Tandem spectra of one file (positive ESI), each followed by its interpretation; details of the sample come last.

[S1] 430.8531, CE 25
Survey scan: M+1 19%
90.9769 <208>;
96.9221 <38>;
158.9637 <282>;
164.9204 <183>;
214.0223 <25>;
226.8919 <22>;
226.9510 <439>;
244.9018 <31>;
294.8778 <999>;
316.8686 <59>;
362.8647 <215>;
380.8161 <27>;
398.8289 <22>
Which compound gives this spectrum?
Reads as inorganic or metal-containing ion. RT = 21.8 min

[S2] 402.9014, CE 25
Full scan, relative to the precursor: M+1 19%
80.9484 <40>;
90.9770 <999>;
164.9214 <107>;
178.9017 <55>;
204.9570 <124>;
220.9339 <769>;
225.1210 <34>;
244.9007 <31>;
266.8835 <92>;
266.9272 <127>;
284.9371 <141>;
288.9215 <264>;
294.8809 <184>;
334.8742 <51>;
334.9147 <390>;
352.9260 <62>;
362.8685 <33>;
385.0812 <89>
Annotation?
Reads as inorganic or metal-containing ion. RT = 21.8 min

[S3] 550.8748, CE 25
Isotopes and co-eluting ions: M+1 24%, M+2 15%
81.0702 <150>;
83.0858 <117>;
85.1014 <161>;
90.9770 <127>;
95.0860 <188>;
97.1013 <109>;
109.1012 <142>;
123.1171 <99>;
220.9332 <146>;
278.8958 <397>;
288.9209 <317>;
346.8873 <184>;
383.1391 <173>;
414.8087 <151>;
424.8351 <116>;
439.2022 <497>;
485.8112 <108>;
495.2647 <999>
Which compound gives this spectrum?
By mass alone: 95.0860 C7H11+, 85.1014 C6H13+, 81.0702 C6H9+. RT = 21.7 min

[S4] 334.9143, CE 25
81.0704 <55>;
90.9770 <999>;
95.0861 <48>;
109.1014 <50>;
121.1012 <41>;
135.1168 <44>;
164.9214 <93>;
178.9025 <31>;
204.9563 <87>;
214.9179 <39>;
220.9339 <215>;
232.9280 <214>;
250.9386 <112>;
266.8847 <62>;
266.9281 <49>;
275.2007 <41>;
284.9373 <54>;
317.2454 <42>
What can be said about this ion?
Reads as inorganic or metal-containing ion. The spectrum may be mixed. RT = 21.9 min

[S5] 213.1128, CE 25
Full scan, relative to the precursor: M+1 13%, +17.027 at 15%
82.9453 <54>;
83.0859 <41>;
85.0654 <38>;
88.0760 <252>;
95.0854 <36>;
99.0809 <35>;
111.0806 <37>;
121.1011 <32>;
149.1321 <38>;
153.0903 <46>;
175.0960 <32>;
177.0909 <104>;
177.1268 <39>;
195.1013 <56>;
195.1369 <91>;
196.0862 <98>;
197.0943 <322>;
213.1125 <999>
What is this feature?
Neutral losses: NH3 to 196.0862. Ion C12H13N4+, likely [M+H]+ of C12H12N4; structure open. RT = 21.7 min

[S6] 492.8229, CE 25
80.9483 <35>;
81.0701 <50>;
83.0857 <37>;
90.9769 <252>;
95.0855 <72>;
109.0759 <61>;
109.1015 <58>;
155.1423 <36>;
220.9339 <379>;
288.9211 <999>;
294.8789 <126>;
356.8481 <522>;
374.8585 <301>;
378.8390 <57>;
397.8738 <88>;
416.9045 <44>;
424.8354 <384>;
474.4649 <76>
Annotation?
Reads as inorganic or metal-containing ion. The spectrum may be mixed. RT = 22.0 min

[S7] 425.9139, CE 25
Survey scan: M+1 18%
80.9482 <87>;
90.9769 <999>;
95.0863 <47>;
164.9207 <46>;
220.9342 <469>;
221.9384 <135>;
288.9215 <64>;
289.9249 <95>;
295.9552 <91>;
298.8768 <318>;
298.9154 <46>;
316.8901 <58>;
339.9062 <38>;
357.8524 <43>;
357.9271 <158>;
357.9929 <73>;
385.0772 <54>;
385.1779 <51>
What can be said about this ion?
Reads as inorganic or metal-containing ion. RT = 21.8 min

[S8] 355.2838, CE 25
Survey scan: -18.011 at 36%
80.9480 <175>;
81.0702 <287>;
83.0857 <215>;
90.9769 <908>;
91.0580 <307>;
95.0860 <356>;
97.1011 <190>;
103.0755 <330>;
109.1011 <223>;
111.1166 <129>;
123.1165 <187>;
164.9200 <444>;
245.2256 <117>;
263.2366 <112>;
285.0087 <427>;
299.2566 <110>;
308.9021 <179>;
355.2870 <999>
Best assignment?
By mass alone: 103.0755 C5H11O2+, 95.0860 C7H11+, 81.0702 C6H9+. RT = 22.0 min

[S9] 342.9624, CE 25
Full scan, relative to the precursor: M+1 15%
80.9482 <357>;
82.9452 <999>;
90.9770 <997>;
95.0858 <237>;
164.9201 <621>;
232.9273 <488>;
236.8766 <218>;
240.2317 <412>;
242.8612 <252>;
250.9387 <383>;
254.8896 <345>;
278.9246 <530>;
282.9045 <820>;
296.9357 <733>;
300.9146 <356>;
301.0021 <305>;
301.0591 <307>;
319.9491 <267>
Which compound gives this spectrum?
Reads as inorganic or metal-containing ion. RT = 21.9 min

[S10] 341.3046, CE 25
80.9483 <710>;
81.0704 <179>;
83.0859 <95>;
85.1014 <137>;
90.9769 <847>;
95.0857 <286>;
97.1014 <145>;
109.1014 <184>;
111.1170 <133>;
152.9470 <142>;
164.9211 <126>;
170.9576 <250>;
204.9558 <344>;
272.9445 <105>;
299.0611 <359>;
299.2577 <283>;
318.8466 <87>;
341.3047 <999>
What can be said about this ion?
Neutral losses: C3H6 to 299.2577. Tentative composition C21H41O3+. This scan alone may not settle the call. Some main peaks are unassigned, so the spectrum may be mixed. The spectrum may be mixed. RT = 22.1 min

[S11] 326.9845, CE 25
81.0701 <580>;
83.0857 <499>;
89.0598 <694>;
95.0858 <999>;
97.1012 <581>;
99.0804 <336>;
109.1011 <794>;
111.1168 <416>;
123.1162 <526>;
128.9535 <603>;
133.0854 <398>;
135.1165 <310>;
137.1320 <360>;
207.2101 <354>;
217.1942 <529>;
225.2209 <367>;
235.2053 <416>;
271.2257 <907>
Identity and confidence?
By mass alone: 109.1011 C8H13+, 95.0858 C7H11+, 89.0598 C4H9O2+. Commonly read as 89.0598 (polyethylene glycol unit), though other structures fit. The spectrum may be mixed. RT = 22.0 min

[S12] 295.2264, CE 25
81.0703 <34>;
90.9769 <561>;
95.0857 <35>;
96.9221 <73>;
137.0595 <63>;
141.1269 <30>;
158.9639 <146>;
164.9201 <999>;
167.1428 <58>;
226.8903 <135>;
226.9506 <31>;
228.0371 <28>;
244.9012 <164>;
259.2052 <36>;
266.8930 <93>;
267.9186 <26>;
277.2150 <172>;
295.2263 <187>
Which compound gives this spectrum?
Tentative composition C18H31O3+. This scan alone may not settle the call. Some main peaks are unassigned, so the spectrum may be mixed. The spectrum may be mixed. RT = 21.9 min

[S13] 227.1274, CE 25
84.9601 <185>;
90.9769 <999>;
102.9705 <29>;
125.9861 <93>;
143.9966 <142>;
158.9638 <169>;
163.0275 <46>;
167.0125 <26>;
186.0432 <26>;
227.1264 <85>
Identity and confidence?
Ion formula C12H19O4+; adduct and structure open. Possibly formed in the source. Some main peaks are unassigned, so the spectrum may be mixed. The spectrum may be mixed. RT = 21.8 min

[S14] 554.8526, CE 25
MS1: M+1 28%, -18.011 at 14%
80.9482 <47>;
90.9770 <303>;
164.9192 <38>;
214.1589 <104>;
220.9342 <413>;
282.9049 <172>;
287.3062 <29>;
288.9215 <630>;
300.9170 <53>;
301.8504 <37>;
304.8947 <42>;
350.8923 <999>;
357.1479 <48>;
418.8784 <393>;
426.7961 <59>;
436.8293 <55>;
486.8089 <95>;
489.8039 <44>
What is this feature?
Reads as inorganic or metal-containing ion. RT = 21.8 min

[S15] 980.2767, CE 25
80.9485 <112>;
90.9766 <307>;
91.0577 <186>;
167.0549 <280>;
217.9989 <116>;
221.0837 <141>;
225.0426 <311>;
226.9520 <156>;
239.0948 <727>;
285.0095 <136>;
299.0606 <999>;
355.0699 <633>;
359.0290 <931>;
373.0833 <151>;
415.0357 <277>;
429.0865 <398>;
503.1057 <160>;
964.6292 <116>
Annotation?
Reads as siloxane background ion. RT = 22.0 min

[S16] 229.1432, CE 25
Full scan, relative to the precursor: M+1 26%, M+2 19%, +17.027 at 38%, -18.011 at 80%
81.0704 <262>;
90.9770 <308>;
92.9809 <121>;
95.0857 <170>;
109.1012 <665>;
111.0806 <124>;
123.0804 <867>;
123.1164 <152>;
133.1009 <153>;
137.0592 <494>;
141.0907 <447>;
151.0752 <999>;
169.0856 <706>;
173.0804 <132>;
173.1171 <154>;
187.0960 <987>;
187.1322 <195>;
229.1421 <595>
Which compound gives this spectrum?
Neutral losses: C2H2O to 187.1322, C3H6 to 187.0960, C4H8 to 173.0804. By mass alone: 141.0907 C8H13O2+, 123.0804 C8H11O+, 109.1012 C8H13+. RT = 21.7 min

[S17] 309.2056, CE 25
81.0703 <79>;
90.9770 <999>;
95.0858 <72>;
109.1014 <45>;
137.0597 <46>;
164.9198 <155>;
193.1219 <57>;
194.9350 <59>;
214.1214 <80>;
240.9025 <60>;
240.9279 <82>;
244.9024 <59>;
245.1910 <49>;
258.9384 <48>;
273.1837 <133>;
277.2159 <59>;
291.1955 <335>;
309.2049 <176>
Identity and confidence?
Neutral losses: H2O to 291.1955. Tentative composition C18H29O4+. This ion alone may not settle the call. Some main peaks are unassigned, so the spectrum may be mixed. The spectrum may be mixed. RT = 22.0 min

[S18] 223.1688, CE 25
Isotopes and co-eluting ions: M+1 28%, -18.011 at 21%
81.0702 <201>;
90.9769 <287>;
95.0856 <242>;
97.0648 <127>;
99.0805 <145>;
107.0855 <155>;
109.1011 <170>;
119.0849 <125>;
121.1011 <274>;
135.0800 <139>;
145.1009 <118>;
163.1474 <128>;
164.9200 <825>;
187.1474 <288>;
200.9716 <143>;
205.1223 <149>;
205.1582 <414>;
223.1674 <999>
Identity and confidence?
Neutral losses: H2O to 205.1582, 2 H2O to 187.1474, C2H4O2 to 163.1474. By mass alone: 121.1011 C9H13+, 95.0856 C7H11+, 81.0702 C6H9+. RT = 21.9 min

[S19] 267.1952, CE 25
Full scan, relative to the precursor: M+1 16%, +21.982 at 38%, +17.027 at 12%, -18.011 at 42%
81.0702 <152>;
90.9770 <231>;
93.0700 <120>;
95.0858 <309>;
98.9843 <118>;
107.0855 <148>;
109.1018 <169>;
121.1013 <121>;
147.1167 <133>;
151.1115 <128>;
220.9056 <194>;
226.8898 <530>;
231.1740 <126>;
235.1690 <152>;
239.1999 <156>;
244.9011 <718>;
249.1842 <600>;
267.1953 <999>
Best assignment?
Neutral losses: CO to 239.1999, CH4O to 235.1690, 2 H2O to 231.1740. Ion formula C16H27O3+; adduct and structure open. RT = 21.9 min

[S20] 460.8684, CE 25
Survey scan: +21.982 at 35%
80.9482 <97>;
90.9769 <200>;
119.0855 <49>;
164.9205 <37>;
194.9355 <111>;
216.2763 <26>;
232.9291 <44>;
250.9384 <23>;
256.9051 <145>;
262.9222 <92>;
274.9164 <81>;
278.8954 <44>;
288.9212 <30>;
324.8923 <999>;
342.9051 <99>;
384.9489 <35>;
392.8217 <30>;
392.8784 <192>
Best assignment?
Reads as inorganic or metal-containing ion. RT = 22.1 min

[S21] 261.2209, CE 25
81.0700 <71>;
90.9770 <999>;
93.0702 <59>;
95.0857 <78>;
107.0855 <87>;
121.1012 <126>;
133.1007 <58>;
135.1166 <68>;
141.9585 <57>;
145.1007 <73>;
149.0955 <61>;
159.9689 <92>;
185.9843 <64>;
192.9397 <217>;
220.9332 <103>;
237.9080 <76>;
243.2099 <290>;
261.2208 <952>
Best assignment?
Tentative composition C18H29O+. Possibly formed in the source. The spectrum may be mixed. RT = 21.8 min

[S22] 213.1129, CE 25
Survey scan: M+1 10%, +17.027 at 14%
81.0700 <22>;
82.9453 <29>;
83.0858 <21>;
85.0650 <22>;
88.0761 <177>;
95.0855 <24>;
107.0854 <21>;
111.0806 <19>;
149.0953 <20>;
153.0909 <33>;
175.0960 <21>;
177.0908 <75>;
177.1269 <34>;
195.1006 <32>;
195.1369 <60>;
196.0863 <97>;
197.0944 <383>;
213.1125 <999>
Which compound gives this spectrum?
Neutral losses: NH3 to 196.0863. Ion C12H13N4+, likely [M+H]+ of C12H12N4; structure open. RT = 22.1 min.
Chance of each structure for C12H12N4 [M+H]+: carbazole-3,6,9-triamine, Nc1ccc2c(c1)c1cc(N)ccc1n2N 0.12; carbazole-2,7,9-triamine, Nc1ccc2c3ccc(N)cc3n(N)c2c1 0.10; 5,10-dihydrophenazine-2,8-diamine, Nc1ccc2c(c1)Nc1cc(N)ccc1N2 0.05; biphenylene-2,3,6,7-tetramine, Nc1cc2c(cc1N)-c1cc(N)c(N)cc1-2 0.05; something else 0.68

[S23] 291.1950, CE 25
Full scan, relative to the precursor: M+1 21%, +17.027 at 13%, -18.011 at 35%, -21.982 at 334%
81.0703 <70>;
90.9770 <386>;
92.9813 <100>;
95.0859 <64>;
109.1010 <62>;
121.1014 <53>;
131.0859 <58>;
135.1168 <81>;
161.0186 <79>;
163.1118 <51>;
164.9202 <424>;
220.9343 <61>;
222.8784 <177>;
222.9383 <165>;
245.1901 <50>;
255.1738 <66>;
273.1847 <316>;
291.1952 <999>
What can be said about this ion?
Neutral losses: H2O to 273.1847, 2 H2O to 255.1738, CH2O2 to 245.1901. Tentative composition C18H27O3+. RT = 21.8 min

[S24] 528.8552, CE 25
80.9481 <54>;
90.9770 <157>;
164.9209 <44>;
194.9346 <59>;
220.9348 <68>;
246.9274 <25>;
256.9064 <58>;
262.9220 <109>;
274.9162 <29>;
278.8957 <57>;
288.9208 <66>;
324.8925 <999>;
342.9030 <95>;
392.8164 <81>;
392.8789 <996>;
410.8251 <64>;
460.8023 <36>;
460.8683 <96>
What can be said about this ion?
Reads as inorganic or metal-containing ion. RT = 21.8 min

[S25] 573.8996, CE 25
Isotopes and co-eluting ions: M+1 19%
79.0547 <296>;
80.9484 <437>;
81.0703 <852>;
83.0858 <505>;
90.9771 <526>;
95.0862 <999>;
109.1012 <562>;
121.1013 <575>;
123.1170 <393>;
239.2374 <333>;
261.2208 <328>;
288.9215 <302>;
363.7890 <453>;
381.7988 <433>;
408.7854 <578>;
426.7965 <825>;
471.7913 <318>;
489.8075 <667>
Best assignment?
Reads as inorganic or metal-containing ion. This scan alone may not settle the call. RT = 21.7 min

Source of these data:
Organism or sample type: Homo sapiens
Mass spectrometer: ABI Sciex 6600 TripleTOF
This injection: strain: PLC/PRF/5 (PLC) hepatocellular carcinoma cell line; genotype: wild type; material: Cultured cells; chromatography: HILIC; ACQUITY UPLC BEH Amide (100 x 2.1mm,1.7um)
Data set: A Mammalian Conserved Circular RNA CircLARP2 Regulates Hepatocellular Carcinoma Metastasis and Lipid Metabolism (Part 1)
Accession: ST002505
